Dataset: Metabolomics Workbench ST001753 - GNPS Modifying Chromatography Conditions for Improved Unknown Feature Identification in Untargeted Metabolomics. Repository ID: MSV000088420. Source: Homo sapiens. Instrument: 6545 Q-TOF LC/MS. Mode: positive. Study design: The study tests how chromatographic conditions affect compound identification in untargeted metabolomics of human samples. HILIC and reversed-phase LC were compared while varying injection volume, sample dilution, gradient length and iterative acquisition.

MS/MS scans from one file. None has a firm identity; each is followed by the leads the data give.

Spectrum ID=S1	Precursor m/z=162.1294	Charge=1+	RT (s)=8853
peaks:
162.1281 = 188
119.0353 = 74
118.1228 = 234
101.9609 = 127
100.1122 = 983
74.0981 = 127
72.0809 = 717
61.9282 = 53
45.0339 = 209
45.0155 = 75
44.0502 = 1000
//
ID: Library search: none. Formula: undetermined. Low-mass fragments fit 100.1122 C6H14N+, 72.0809 C4H10N+, 44.0502 C2H6N+.

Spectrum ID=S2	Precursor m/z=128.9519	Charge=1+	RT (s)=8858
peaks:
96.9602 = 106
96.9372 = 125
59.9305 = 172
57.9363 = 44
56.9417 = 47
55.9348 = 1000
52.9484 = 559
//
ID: Likely inorganic or metal-containing ion.

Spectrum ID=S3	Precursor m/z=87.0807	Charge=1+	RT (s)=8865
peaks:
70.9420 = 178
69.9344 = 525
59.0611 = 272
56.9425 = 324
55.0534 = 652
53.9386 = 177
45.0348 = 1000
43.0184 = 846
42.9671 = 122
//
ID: C5H11O+; most likely C5H10O as [M+H]+. No structure assigned.

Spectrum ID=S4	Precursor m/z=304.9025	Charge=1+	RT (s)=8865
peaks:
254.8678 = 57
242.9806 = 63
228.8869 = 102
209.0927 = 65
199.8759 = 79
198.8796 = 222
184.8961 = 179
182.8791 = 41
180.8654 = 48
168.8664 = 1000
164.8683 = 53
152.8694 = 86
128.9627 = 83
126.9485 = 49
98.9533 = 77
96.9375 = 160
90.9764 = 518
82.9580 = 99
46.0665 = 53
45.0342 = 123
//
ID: Likely inorganic or metal-containing ion.

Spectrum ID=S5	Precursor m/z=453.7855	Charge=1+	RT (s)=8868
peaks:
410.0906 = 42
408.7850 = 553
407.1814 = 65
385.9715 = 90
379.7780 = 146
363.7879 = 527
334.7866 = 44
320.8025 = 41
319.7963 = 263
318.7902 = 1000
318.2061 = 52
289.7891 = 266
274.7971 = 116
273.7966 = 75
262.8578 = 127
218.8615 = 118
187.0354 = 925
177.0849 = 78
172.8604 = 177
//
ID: Likely inorganic or metal-containing ion.

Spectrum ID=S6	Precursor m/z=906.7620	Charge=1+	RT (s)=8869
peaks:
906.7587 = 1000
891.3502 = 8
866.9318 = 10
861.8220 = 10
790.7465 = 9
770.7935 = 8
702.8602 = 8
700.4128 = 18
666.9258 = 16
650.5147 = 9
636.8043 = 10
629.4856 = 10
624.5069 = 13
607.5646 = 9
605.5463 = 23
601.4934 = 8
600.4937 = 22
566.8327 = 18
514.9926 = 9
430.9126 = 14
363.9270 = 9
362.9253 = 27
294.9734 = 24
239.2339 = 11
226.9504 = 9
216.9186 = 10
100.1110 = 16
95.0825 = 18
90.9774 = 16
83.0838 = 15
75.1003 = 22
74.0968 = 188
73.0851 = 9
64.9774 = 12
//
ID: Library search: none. Formula: undetermined. Low-mass fragments fit 100.1110 C6H14N+, 74.0968 C4H12N+.

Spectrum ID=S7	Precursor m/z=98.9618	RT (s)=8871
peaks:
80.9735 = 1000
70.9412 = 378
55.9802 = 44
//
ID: Likely inorganic or metal-containing ion. A better scan would help confirm this.

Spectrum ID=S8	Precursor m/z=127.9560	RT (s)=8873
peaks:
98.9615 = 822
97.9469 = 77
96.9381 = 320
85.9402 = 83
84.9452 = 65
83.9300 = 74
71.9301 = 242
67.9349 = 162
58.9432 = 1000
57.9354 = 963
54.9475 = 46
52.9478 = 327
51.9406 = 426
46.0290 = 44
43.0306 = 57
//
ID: Likely inorganic or metal-containing ion.
